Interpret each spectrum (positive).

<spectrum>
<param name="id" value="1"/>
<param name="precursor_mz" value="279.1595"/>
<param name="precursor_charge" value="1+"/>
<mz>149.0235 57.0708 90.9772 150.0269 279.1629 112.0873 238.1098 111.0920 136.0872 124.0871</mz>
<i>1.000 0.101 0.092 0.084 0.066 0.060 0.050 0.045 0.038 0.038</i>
<assignment>"C8H5O3+" "C4H9+" "" "" "precursor" "" "" "" "" ""</assignment>
</spectrum>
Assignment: C16H23O4+; most likely C16H22O4 as [M+H]+. No structure assigned. Likely class: Benzene and substituted derivatives. RT 552 s.
Structure candidates for C16H22O4 [M+H]+, most likely first: Diisobutyl phthalate, CC(C)COC(=O)c1ccccc1C(=O)OCC(C)C (0.10); Octyl hydrogen phthalate, CCCCCCCCOC(=O)c1ccccc1C(=O)O (0.07); Dibutyl phthalate, CCCCOC(=O)c1ccccc1C(=O)OCCCC (0.04); none of these (0.79)

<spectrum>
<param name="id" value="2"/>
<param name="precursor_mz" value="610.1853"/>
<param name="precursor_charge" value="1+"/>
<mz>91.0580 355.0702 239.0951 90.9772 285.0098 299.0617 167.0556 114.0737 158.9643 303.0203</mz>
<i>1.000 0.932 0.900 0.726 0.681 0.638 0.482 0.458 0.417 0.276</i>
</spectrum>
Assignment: Likely siloxane background ion. RT 560 s.

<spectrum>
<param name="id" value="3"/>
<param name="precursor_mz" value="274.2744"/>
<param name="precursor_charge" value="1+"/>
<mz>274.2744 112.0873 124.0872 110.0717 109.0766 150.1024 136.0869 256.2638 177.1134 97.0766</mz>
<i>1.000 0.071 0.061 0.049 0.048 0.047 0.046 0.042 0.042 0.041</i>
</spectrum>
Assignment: Tentative composition C16H36NO2+. RT 562 s.

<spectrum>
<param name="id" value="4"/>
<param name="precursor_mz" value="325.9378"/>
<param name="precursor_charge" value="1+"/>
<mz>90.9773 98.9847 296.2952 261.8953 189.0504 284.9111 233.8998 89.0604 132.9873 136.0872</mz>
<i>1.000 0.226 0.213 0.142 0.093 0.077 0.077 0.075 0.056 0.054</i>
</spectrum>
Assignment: By mass alone: 89.0604 C4H9O2+. RT 563 s.

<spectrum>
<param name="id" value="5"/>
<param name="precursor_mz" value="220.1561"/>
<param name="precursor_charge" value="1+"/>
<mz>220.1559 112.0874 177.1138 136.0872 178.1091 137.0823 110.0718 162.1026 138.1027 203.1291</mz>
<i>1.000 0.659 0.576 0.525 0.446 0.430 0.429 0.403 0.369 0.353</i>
<assignment>"precursor" "C5H10N3+" "" "C7H10N3+" "C8H12N5+" "C6H9N4+" "C5H8N3+" "C9H12N3+" "C7H12N3+" "C11H15N4+"</assignment>
</spectrum>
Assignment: Tentative composition C11H18N5+. RT 568 s.

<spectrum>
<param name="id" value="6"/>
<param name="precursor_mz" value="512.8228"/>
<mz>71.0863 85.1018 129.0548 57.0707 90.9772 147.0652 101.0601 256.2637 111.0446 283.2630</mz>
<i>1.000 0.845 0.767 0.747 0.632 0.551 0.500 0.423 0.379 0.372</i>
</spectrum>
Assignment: By mass alone: 111.0446 C6H7O2+, 101.0601 C5H9O2+, 85.1018 C6H13+, 71.0863 C5H11+, 57.0707 C4H9+. RT 574 s.

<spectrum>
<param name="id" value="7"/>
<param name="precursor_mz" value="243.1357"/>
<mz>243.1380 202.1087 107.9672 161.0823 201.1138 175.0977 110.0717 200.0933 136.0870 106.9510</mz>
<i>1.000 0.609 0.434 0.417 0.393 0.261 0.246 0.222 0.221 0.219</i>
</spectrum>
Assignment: By mass alone: 136.0870 C7H10N3+, 110.0717 C5H8N3+. Possible markers: 110.0717 (histidine immonium). RT 580 s.

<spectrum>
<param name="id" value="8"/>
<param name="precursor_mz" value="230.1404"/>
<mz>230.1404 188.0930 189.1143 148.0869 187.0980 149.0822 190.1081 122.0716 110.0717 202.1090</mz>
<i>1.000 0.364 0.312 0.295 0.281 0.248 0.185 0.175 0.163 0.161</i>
<assignment>"precursor" "C9H10N5+" "C10H13N4+" "C8H10N3+" "C10H11N4+" "C7H9N4+" "" "C6H8N3+" "C5H8N3+" "C10H12N5+"</assignment>
</spectrum>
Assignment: Tentative composition C12H16N5+. A better scan would help confirm this. RT 584 s.

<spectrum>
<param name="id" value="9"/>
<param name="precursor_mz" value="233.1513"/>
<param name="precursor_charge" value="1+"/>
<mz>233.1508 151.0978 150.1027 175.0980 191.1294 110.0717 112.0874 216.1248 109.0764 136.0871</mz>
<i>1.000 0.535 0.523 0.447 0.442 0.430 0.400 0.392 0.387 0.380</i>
<assignment>"precursor" "C7H11N4+" "C8H12N3+" "C9H11N4+" "C10H15N4+" "C5H8N3+" "C5H10N3+" "C11H14N5+" "C6H9N2+" "C7H10N3+"</assignment>
</spectrum>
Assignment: Tentative composition C11H17N6+. This spectrum alone may not be enough to confirm it. RT 600 s.

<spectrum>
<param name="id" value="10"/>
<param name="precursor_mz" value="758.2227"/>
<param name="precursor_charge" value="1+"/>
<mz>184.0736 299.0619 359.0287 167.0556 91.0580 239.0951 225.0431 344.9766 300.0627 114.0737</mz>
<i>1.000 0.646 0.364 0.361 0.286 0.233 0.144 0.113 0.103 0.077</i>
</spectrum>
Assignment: Likely siloxane background ion. RT 608 s.

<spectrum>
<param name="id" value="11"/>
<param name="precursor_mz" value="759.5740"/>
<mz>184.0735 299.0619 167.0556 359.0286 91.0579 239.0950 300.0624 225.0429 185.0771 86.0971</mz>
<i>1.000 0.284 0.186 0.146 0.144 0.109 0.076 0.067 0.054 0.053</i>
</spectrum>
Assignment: Likely the lipid PC 34:2 (C42H80NO8P, [M+H]+). The selected precursor is its M+1 isotope peak. RT 610 s.

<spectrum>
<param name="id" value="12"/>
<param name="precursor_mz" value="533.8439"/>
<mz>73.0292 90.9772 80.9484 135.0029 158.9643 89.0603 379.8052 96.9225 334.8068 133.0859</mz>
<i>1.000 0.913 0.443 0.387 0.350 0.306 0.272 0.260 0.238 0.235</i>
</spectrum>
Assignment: Likely inorganic or metal-containing ion. RT 624 s.

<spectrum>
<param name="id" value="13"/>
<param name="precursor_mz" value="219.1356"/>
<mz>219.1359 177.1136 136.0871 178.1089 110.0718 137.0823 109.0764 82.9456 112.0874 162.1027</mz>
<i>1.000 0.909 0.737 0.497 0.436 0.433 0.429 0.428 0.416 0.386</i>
<assignment>"precursor" "" "C7H10N3+" "C8H12N5+" "C5H8N3+" "C6H9N4+" "C6H9N2+" "" "C5H10N3+" "C9H12N3+"</assignment>
</spectrum>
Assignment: Tentative composition C10H15N6+. A better scan would help confirm this. RT 625 s.

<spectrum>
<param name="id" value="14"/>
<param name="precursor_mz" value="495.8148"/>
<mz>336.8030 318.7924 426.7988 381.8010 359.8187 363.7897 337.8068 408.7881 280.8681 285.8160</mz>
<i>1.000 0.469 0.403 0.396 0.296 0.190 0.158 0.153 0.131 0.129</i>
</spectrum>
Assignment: Likely inorganic or metal-containing ion. RT 627 s.

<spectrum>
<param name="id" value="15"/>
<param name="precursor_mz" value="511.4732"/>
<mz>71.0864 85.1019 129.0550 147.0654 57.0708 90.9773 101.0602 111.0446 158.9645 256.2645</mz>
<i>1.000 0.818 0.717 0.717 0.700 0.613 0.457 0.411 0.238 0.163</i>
<assignment>"C5H11+" "C6H13+" "C6H9O3+" "C6H11O4+" "C4H9+" "" "C5H9O2+" "C6H7O2+" "" ""</assignment>
</spectrum>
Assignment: Composition C32H63O4+; not identified further. Likely class: Fatty Acyls. A better scan would help confirm this. RT 639 s.

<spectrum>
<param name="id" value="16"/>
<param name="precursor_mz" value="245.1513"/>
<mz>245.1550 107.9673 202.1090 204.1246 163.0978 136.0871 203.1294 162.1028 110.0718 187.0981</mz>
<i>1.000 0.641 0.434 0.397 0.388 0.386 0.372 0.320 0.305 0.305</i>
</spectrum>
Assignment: By mass alone: 162.1028 C9H12N3+, 136.0871 C7H10N3+, 110.0718 C5H8N3+. Possible markers: 110.0718 (histidine immonium). RT 639 s.

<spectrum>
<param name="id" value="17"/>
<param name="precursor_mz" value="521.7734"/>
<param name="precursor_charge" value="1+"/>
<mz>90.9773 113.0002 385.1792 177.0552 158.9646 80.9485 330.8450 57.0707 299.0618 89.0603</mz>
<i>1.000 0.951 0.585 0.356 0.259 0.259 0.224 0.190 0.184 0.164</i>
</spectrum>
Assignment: By mass alone: 89.0603 C4H9O2+, 57.0707 C4H9+. Possible markers: 89.0603 (polyethylene glycol unit). RT 640 s.

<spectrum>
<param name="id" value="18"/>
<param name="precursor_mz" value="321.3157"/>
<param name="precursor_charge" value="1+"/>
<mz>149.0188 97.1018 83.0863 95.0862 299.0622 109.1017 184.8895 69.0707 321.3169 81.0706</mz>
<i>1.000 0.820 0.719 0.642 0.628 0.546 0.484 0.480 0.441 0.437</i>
<assignment>"" "C7H13+" "C6H11+" "C7H11+" "" "C8H13+" "" "C5H9+" "precursor" "C6H9+"</assignment>
</spectrum>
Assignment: Composition C22H41O+; not identified further. RT 642 s.

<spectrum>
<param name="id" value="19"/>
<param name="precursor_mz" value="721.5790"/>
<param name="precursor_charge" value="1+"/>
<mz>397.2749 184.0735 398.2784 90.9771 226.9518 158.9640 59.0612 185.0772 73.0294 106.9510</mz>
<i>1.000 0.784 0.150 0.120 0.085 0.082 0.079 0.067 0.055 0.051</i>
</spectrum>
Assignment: By mass alone: 73.0294 C3H5O2+, 59.0612 C2H7N2+. RT 650 s.

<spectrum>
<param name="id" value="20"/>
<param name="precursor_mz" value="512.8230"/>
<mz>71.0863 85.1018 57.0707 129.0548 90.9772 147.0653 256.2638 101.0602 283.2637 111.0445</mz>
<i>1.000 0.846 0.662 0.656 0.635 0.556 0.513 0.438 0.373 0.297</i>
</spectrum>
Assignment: By mass alone: 111.0445 C6H7O2+, 101.0602 C5H9O2+, 85.1018 C6H13+, 71.0863 C5H11+, 57.0707 C4H9+. RT 659 s.

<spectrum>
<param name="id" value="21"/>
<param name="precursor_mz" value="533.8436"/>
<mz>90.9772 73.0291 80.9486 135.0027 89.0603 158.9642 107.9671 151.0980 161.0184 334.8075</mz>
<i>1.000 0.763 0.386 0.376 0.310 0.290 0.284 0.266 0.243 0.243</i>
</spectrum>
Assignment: Likely inorganic or metal-containing ion. RT 668 s.

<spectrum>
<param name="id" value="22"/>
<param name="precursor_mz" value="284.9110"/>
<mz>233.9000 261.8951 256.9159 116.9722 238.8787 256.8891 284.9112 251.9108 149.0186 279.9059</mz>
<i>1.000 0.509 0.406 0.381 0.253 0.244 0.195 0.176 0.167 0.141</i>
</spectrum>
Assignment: Precursor loses CO to 256.9159. RT 671 s.

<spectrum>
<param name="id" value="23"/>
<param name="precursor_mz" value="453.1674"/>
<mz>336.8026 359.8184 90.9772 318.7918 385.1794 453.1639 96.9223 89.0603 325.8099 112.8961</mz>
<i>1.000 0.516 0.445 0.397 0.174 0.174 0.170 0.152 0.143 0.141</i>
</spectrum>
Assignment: By mass alone: 89.0603 C4H9O2+. Possible markers: 89.0603 (polyethylene glycol unit). RT 674 s.

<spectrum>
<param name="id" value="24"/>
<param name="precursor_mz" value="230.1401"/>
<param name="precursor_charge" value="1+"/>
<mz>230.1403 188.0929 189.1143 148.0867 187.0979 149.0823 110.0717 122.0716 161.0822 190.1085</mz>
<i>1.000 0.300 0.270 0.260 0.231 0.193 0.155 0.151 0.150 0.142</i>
<assignment>"precursor" "C9H10N5+" "C10H13N4+" "C8H10N3+" "C10H11N4+" "C7H9N4+" "C5H8N3+" "C6H8N3+" "C8H9N4+" "C9H12N5+"</assignment>
</spectrum>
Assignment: Tentative composition C12H16N5+. RT 675 s.

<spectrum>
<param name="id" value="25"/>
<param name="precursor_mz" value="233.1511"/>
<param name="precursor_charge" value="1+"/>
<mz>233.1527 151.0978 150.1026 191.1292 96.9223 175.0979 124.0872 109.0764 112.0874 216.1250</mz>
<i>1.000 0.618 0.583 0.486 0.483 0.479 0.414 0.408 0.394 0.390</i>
<assignment>"precursor" "C7H11N4+" "C8H12N3+" "C10H15N4+" "" "C9H11N4+" "C6H10N3+" "C6H9N2+" "C5H10N3+" "C11H14N5+"</assignment>
</spectrum>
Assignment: Tentative composition C11H17N6+. This spectrum alone may not be enough to confirm it. RT 675 s.

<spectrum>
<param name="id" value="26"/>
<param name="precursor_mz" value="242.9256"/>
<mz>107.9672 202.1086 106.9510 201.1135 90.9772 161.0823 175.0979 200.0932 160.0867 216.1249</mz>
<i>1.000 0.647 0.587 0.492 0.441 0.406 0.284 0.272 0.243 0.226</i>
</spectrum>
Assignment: Unknown. RT 677 s.

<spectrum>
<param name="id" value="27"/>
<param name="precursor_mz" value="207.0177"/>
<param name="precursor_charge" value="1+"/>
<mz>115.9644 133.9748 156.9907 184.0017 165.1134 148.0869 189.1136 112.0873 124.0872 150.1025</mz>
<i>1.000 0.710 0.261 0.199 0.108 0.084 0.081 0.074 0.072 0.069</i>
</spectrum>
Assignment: Not annotated. RT 680 s.

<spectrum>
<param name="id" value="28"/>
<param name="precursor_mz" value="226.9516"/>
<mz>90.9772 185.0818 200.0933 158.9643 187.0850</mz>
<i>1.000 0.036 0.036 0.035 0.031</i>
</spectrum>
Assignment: Likely salt cluster ion: C3H3O6Na4+. RT 680 s.

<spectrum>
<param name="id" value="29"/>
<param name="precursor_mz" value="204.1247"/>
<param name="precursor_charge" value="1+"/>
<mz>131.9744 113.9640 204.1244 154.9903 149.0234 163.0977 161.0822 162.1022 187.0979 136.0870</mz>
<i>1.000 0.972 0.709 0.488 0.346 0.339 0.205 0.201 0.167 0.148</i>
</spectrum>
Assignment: Tentative composition C10H14N5+. This spectrum alone may not be enough to confirm it. Some main peaks are unassigned, so the spectrum may be mixed. RT 681 s.

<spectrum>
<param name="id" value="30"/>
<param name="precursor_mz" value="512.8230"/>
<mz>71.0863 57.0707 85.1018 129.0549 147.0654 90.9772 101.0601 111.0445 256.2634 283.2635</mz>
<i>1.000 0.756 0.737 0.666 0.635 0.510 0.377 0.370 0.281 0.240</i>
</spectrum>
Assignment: By mass alone: 129.0549 C6H9O3+, 111.0445 C6H7O2+, 101.0601 C5H9O2+, 85.1018 C6H13+, 71.0863 C5H11+, 57.0707 C4H9+. RT 682 s.

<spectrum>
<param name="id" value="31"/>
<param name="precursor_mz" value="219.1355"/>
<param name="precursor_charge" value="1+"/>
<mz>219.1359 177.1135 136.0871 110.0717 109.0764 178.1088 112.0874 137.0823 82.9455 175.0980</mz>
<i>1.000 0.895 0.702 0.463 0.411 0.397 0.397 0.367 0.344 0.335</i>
<assignment>"precursor" "" "C7H10N3+" "C5H8N3+" "C6H9N2+" "C8H12N5+" "C5H10N3+" "C6H9N4+" "" "C9H11N4+"</assignment>
</spectrum>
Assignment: Tentative composition C10H15N6+. Another ion of the same compound would help confirm this. RT 683 s.

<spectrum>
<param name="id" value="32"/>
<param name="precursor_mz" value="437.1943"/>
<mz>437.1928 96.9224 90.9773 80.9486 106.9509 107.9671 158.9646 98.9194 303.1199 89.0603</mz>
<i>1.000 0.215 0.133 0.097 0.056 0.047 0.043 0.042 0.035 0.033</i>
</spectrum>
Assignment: By mass alone: 89.0603 C4H9O2+. Possible markers: 89.0603 (polyethylene glycol unit). RT 694 s.

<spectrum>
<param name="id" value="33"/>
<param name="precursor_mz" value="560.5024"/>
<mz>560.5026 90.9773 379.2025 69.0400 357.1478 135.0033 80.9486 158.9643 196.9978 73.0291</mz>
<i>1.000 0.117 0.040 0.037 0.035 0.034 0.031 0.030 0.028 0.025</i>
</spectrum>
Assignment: Composition C34H67NNaO3+; not identified further. Another ion of the same compound would help confirm this. RT 695 s.

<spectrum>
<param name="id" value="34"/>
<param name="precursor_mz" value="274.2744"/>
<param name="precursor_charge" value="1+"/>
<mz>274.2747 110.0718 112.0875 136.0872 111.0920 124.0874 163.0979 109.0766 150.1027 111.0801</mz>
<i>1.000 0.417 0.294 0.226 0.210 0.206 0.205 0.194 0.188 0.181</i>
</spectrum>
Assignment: Tentative composition C16H36NO2+. RT 695 s.

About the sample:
Organism: Mus musculus
MS platform: Q Exactive Plus
Treatment: acetamiprid
Strain: Neuro-2a
Material: cells
Project: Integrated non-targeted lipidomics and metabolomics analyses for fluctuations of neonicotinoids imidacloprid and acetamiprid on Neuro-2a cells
